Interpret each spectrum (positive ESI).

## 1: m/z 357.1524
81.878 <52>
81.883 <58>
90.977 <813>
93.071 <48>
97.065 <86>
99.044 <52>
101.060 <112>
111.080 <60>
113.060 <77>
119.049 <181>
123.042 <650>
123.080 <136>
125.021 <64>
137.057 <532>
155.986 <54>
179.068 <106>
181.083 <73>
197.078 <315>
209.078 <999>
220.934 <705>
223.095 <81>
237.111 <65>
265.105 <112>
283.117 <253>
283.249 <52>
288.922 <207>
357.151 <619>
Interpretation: Ion formula probably C15H26NaO8+. (p = 0.65). It comes off at 8.7 min.
Annotated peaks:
  m/z 97.065 C6H9O+
  m/z 99.044 C5H7O2+
  m/z 101.060 C5H9O2+
  m/z 111.080 C7H11O+
  m/z 113.060 C6H9O2+
  m/z 119.049 C8H7O+
  m/z 123.042 C5H8NaO2+
  m/z 123.080 C8H11O+
  m/z 125.021 C4H6NaO3+
  m/z 137.057 C6H10NaO2+
  m/z 179.068 C8H12NaO3+
  m/z 181.083 C8H14NaO3+
  m/z 197.078 C8H14NaO4+
  m/z 209.078 C9H14NaO4+
  m/z 223.095 C10H16NaO4+
  m/z 265.105 C12H18NaO5+ (C3H8O3 lost)
  m/z 357.151 C15H26NaO8+ precursor

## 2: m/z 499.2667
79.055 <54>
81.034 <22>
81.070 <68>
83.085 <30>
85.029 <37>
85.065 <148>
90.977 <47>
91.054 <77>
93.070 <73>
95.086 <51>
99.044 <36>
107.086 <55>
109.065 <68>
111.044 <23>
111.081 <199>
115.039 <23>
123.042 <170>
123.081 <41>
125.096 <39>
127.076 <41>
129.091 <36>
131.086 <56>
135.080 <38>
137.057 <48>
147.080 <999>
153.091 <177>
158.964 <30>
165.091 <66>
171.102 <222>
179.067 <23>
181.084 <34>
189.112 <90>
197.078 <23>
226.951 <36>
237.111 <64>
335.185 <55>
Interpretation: By mass alone: 171.102 C9H15O3+, 165.091 C10H13O2+, 153.091 C9H13O2+, 131.086 C10H11+, 111.081 C7H11O+, 109.065 C7H9O+, 107.086 C8H11+, 95.086 C7H11+, 93.070 C7H9+, 91.054 C7H7+, 85.065 C5H9O+, 81.070 C6H9+, 79.055 C6H7+. Formula candidates: C27H40NaO7+ 0.10. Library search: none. It comes off at 8.7 min.

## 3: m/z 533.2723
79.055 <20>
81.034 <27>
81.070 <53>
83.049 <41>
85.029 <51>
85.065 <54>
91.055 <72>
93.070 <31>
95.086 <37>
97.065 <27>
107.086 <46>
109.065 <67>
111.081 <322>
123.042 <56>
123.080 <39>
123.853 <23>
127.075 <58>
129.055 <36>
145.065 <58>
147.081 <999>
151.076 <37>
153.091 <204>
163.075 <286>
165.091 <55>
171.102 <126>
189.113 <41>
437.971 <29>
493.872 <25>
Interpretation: By mass alone: 171.102 C9H15O3+, 165.091 C10H13O2+, 153.091 C9H13O2+, 127.075 C7H11O2+, 111.081 C7H11O+, 109.065 C7H9O+, 91.055 C7H7+, 85.065 C5H9O+, 85.029 C4H5O2+, 81.070 C6H9+. Formula candidates: C22H46O12P+ 0.40; C33H41O4S+ 0.32; C27H42NaO9+ 0.23. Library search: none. It comes off at 8.4 min.

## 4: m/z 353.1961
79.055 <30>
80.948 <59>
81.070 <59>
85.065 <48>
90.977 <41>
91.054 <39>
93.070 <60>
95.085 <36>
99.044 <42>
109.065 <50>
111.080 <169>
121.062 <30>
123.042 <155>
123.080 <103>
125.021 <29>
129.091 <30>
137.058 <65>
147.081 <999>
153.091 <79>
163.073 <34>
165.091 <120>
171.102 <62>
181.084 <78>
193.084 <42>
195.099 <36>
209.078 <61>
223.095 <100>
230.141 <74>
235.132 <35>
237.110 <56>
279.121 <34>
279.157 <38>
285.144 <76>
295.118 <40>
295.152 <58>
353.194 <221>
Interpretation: By mass alone: 171.102 C9H15O3+, 165.091 C10H13O2+, 153.091 C9H13O2+, 123.080 C8H11O+, 111.080 C7H11O+, 93.070 C7H9+, 81.070 C6H9+. Formula candidates: C19H29O6+ 0.32. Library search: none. It comes off at 8.5 min.

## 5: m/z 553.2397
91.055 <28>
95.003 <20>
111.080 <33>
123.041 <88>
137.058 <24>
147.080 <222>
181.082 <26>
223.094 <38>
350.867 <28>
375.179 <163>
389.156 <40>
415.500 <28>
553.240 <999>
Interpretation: By mass alone: 111.080 C7H11O+, 91.055 C7H7+. Formula candidates: C29H38NaO9+ 0.11. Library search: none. It comes off at 8.6 min.

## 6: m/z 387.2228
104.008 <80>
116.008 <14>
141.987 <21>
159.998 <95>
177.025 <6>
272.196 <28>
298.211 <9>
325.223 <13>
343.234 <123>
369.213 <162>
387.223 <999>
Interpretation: Precursor loses H2O to 369.213, CO2 to 343.234. No formula scored well. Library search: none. It comes off at 9.0 min.

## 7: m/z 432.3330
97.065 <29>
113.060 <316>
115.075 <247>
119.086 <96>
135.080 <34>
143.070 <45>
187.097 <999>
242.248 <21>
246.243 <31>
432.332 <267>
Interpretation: Formula candidates: C23H46NO6+ 0.57. Assuming C23H46NO6+: fragment formulas: 187.097 C9H15O4+, 143.070 C7H11O3+, 119.086 C9H11+, 115.075 C6H11O2+, 113.060 C6H9O2+. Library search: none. It comes off at 8.4 min.

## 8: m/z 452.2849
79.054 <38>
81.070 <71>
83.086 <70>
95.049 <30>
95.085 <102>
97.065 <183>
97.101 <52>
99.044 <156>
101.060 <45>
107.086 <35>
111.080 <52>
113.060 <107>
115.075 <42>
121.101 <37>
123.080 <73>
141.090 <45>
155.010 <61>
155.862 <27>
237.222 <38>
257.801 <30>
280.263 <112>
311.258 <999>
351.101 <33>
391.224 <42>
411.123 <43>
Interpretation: Formula candidates: C21H42NO9+ 0.51. Top candidate: [M+NH4]+ of C21H38O9. Assuming C21H42NO9+: fragment formulas: 311.258 C19H35O3+, 280.263 C18H34NO+, 141.090 C8H13O2+, 123.080 C8H11O+, 115.075 C6H11O2+, 113.060 C6H9O2+, 111.080 C7H11O+, 101.060 C5H9O2+, 99.044 C5H7O2+, 97.101 C7H13+, 97.065 C6H9O+, 95.085 C7H11+, 83.086 C6H11+, 81.070 C6H9+. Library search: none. It comes off at 8.7 min.

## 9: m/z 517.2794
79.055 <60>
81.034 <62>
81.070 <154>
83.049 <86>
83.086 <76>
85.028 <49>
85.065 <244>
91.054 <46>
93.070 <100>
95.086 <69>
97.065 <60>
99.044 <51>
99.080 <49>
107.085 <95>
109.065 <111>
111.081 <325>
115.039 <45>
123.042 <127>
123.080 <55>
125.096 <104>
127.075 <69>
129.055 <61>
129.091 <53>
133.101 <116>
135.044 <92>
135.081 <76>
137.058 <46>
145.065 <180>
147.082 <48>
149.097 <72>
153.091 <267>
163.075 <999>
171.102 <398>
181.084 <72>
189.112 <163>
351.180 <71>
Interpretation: Ion formula probably C29H41O8+. (p = 0.81). It comes off at 8.2 min.
Annotated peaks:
  m/z 79.055 C6H7+
  m/z 81.034 C5H5O+
  m/z 81.070 C6H9+
  m/z 83.049 C5H7O+
  m/z 83.086 C6H11+
  m/z 85.028 C4H5O2+
  m/z 85.065 C5H9O+
  m/z 91.054 C7H7+
  m/z 93.070 C7H9+
  m/z 95.086 C7H11+
  m/z 97.065 C6H9O+
  m/z 99.044 C5H7O2+
  m/z 99.080 C6H11O+
  m/z 107.085 C8H11+
  m/z 109.065 C7H9O+
  m/z 111.081 C7H11O+
  m/z 115.039 C5H7O3+
  m/z 123.080 C8H11O+
  m/z 125.096 C8H13O+
  m/z 127.075 C7H11O2+
  m/z 129.055 C6H9O3+
  m/z 129.091 C7H13O2+
  m/z 133.101 C10H13+
  m/z 135.044 C8H7O2+
  m/z 135.081 C9H11O+
  m/z 145.065 C10H9O+
  m/z 149.097 C10H13O+
  m/z 153.091 C9H13O2+
  m/z 163.075 C10H11O2+
  m/z 171.102 C9H15O3+
  m/z 189.112 C9H17O4+
  m/z 351.180 C19H27O6+

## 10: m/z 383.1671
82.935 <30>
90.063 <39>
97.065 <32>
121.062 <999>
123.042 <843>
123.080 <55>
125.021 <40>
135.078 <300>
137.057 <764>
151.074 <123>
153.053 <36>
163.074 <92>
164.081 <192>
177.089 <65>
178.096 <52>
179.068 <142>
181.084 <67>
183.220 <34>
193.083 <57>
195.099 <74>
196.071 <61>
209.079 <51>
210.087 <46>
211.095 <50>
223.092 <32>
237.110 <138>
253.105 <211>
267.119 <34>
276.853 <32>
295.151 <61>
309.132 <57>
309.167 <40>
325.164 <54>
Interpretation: C17H28NaO8+; most likely C17H28O8 as [M+Na]+. No structure assigned. (p = 0.82). It comes off at 8.4 min.
Annotated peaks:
  m/z 121.062 C6H10NaO+
  m/z 123.042 C5H8NaO2+
  m/z 123.080 C8H11O+
  m/z 125.021 C4H6NaO3+
  m/z 135.078 C7H12NaO+
  m/z 137.057 C6H10NaO2+
  m/z 151.074 C7H12NaO2+
  m/z 163.074 C8H12NaO2+
  m/z 177.089 C9H14NaO2+
  m/z 179.068 C8H12NaO3+
  m/z 181.084 C8H14NaO3+
  m/z 193.083 C9H14NaO3+
  m/z 195.099 C9H16NaO3+
  m/z 209.079 C9H14NaO4+
  m/z 211.095 C9H16NaO4+
  m/z 237.110 C11H18NaO4+
  m/z 253.105 C11H18NaO5+
  m/z 309.167 C15H26NaO5+ (C2H2O3 lost)
  m/z 325.164 C17H25O6+ (H3NaO2 lost)

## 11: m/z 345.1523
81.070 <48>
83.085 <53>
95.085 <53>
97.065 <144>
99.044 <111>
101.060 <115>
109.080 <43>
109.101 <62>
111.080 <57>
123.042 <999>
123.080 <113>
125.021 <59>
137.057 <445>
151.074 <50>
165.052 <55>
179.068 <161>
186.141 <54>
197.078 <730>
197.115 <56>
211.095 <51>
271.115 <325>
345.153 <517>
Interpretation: C14H26NaO8+; most likely C14H26O8 as [M+Na]+. No structure assigned. (p = 0.75). It comes off at 8.7 min.
Annotated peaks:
  m/z 81.070 C6H9+
  m/z 83.085 C6H11+
  m/z 95.085 C7H11+
  m/z 97.065 C6H9O+
  m/z 99.044 C5H7O2+
  m/z 101.060 C5H9O2+
  m/z 109.101 C8H13+
  m/z 111.080 C7H11O+
  m/z 123.042 C5H8NaO2+
  m/z 123.080 C8H11O+
  m/z 125.021 C4H6NaO3+
  m/z 137.057 C6H10NaO2+
  m/z 151.074 C7H12NaO2+
  m/z 165.052 C7H10NaO3+
  m/z 179.068 C8H12NaO3+
  m/z 197.078 C8H14NaO4+
  m/z 197.115 C9H18NaO3+
  m/z 211.095 C9H16NaO4+
  m/z 271.115 C11H20NaO6+ (C3H6O2 lost)
  m/z 345.153 C14H26NaO8+ precursor

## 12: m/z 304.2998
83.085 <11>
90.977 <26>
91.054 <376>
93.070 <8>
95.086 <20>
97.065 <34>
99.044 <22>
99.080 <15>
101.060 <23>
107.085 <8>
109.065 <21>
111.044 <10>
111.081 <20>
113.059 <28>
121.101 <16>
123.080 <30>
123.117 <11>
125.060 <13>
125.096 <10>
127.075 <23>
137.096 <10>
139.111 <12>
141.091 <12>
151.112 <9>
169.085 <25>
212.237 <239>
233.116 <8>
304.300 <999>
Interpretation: Composition C21H38N+; not identified further. This scan alone may not settle the call. (p = 0.97). It comes off at 9.2 min.
Annotated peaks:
  m/z 91.054 C7H7+
  m/z 95.086 C7H11+
  m/z 121.101 C9H13+
  m/z 212.237 C14H30N+ (C7H8 lost)
  m/z 304.300 C21H38N+ precursor

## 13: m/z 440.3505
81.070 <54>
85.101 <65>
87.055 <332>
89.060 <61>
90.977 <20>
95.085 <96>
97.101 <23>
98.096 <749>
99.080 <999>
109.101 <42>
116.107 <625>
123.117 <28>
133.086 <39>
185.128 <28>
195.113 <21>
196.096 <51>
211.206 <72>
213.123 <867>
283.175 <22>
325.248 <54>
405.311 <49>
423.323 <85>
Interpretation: Ion formula probably C24H46N3O4+. (p = 0.65). It comes off at 9.2 min.
Structure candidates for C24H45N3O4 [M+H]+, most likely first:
  N1-((S)-5-oxohexan-2-yl)-2-tetradecanamidosuccinamide, CCCCCCCCCCCCCC(=O)NC(CC(N)=O)C(=O)NC(C)CCC(C)=O 13%
  not listed 87%
Annotated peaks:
  m/z 81.070 C6H9+
  m/z 85.101 C6H13+
  m/z 87.055 C3H7N2O+
  m/z 95.085 C7H11+
  m/z 98.096 C6H12N+
  m/z 99.080 C6H11O+
  m/z 109.101 C8H13+
  m/z 116.107 C6H14NO+
  m/z 196.096 C10H14NO3+
  m/z 211.206 C14H27O+
  m/z 213.123 C10H17N2O3+
  m/z 325.248 C18H33N2O3+
  m/z 405.311 C24H41N2O3+ (H2O + NH3 lost)

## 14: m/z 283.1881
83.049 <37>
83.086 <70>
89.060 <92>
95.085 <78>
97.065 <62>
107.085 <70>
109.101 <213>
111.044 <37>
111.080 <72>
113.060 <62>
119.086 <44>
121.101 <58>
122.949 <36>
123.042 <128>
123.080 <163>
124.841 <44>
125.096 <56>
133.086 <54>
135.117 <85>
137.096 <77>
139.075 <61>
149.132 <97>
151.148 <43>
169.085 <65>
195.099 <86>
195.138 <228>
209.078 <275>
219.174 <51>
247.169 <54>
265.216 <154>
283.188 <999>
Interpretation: Ion formula probably C14H28NaO4+. This spectrum alone may not be enough to confirm it. (p = 0.74). It comes off at 8.8 min.
Annotated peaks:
  m/z 83.049 C5H7O+
  m/z 83.086 C6H11+
  m/z 95.085 C7H11+
  m/z 97.065 C6H9O+
  m/z 107.085 C8H11+
  m/z 109.101 C8H13+
  m/z 111.044 C6H7O2+
  m/z 111.080 C7H11O+
  m/z 113.060 C6H9O2+
  m/z 119.086 C9H11+
  m/z 121.101 C9H13+
  m/z 123.042 C5H8NaO2+
  m/z 123.080 C8H11O+
  m/z 125.096 C8H13O+
  m/z 135.117 C10H15+
  m/z 137.096 C9H13O+
  m/z 139.075 C8H11O2+
  m/z 149.132 C11H17+
  m/z 151.148 C11H19+
  m/z 195.099 C9H16NaO3+ (C5H12O lost)
  m/z 195.138 C12H19O2+ (C2H9NaO2 lost)
  m/z 283.188 C14H28NaO4+ precursor

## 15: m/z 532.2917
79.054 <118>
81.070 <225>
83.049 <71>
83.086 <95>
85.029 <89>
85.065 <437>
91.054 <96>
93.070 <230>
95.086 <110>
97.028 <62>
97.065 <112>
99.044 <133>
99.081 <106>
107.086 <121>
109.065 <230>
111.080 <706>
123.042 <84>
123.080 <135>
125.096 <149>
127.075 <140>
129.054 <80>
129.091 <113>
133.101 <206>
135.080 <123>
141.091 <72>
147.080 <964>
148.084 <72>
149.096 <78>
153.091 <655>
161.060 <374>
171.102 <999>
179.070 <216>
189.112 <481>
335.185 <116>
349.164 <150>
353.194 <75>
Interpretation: C29H42NO8+; most likely C29H38O8 as [M+NH4]+. No structure assigned. (p = 0.79). It comes off at 9.1 min.
Annotated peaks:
  m/z 79.054 C6H7+
  m/z 81.070 C6H9+
  m/z 83.049 C5H7O+
  m/z 83.086 C6H11+
  m/z 85.029 C4H5O2+
  m/z 85.065 C5H9O+
  m/z 91.054 C7H7+
  m/z 93.070 C7H9+
  m/z 95.086 C7H11+
  m/z 97.028 C5H5O2+
  m/z 97.065 C6H9O+
  m/z 99.044 C5H7O2+
  m/z 99.081 C6H11O+
  m/z 107.086 C8H11+
  m/z 109.065 C7H9O+
  m/z 111.080 C7H11O+
  m/z 123.080 C8H11O+
  m/z 125.096 C8H13O+
  m/z 127.075 C7H11O2+
  m/z 129.054 C6H9O3+
  m/z 129.091 C7H13O2+
  m/z 133.101 C10H13+
  m/z 135.080 C9H11O+
  m/z 141.091 C8H13O2+
  m/z 147.080 C10H11O+
  m/z 149.096 C10H13O+
  m/z 153.091 C9H13O2+
  m/z 161.060 C10H9O2+
  m/z 171.102 C9H15O3+
  m/z 179.070 C10H11O3+
  m/z 189.112 C9H17O4+
  m/z 335.185 C19H27O5+
  m/z 349.164 C19H25O6+

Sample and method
Sample origin: Escherichia coli
MS platform: Q Exactive
Preparation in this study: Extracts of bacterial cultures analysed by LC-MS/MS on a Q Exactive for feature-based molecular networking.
Run details: strain: Nissle
Title: LC-MS viewer Example Data E. coli Nissel
